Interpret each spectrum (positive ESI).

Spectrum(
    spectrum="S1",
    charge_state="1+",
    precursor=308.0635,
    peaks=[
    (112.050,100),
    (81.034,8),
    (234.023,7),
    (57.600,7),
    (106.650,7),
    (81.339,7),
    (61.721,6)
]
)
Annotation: [M+H]+ of C9H14N3O7P; best candidate, uncertain: 2'-deoxycytidine 5'-monophosphate, Nc1ccn(C2CC(O)C(COP(=O)(O)O)O2)c(=O)n1. Estimated probability 0.58. Observed at 795 s. CE 50.
Chance of each structure for C9H14N3O7P [M+H]+: 2'-deoxycytidine 5'-monophosphate, Nc1ccn(C2CC(O)C(COP(=O)(O)O)O2)c(=O)n1, p=58%; 2'-Deoxycytidine-3'-monophosphate, Nc1ccn(C2CC(OP(=O)(O)O)C(CO)O2)c(=O)n1, p=18%; Nc1ccn(C2OC(COP(=O)(O)O)CC2O)c(=O)n1, p=4%; none of these, p=20%
Peak assignments: 81.034: C5H5O+; 112.050: C4H6N3O+

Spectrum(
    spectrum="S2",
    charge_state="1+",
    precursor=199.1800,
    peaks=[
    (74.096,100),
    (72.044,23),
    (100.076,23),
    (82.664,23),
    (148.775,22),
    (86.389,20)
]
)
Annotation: Ion C11H23N2O+, likely [M+H]+ of C11H22N2O; structure open. Likely class: Organic carbonic acids and derivatives. Estimated probability 0.95. Observed at 795 s. CE 50.
Chance of each structure for C11H22N2O [M+H]+: 3-cyclohexyl-1,1-diethylurea, CCN(CC)C(=O)NC1CCCCC1, p=20%; none of these, p=80%
Peak assignments: 72.044: C3H6NO+; 74.096: C4H12N+; 100.076: C5H10NO+

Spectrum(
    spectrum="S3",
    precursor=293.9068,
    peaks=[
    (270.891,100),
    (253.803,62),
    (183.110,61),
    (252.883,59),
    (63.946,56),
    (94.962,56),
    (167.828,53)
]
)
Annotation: Likely inorganic or metal-containing ion. Estimated probability 0.65. Observed at 795 s. CE 50.

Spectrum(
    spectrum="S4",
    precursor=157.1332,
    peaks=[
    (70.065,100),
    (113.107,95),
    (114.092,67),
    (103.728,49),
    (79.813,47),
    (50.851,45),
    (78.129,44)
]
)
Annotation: Ion C8H17N2O+, likely [M+H]+ of C8H16N2O; structure open. Estimated probability 0.92. Observed at 795 s. CE 50.
Peak assignments: 70.065: C4H8N+; 113.107: C6H13N2+; 114.092: C6H12NO+

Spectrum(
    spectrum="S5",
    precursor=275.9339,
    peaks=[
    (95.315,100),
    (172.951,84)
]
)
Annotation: Likely inorganic or metal-containing ion. This scan alone may not settle the call. Estimated probability 0.78. Observed at 795 s. CE 50.

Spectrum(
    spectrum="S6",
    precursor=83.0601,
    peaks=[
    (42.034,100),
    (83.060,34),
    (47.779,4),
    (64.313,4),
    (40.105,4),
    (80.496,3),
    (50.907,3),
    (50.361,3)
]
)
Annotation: Composition C4H7N2+; not identified further. This scan alone may not settle the call. Estimated probability 0.98. Observed at 795 s. CE 50.
Peak assignments: 42.034: C2H4N+; 83.060: C4H7N2+ (precursor)

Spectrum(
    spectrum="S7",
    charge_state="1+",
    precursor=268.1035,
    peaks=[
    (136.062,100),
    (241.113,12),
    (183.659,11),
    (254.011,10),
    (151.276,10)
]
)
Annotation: Composition C10H14N5O4+; not identified further. Estimated probability 0.96. Observed at 795 s. CE 50.
Chance of each structure for C10H13N5O4 [M+H]+: 2-(hydroxymethyl)-5-(2-imino-1H-purin-9-yl)oxolane-3,4-diol, N=c1nc2c(c[nH]1)ncn2C1OC(CO)C(O)C1O, p=15%; Adenosine, Nc1ncnc2c1ncn2C1OC(CO)C(O)C1O, p=5%; 2-(6-aminopurin-9-yl)oxane-3,4,5-triol, Nc1ncnc2c1ncn2C1OCC(O)C(O)C1O, p=4%; none of these, p=76%
Peak assignments: 136.062: C5H6N5+

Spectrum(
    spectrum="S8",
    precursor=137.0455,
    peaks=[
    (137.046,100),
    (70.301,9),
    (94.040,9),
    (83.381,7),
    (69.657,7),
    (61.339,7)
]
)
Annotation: Composition C5H5N4O+; not identified further. This scan alone may not settle the call. Observed at 794 s. CE 50.

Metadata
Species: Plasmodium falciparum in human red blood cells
MS platform: Thermo Orbitrap Exploris 240
Strain: PfD7-GFP
Material: red blood cells
Health: infected
Time: 8 h
Dose: 41 µM
Sample: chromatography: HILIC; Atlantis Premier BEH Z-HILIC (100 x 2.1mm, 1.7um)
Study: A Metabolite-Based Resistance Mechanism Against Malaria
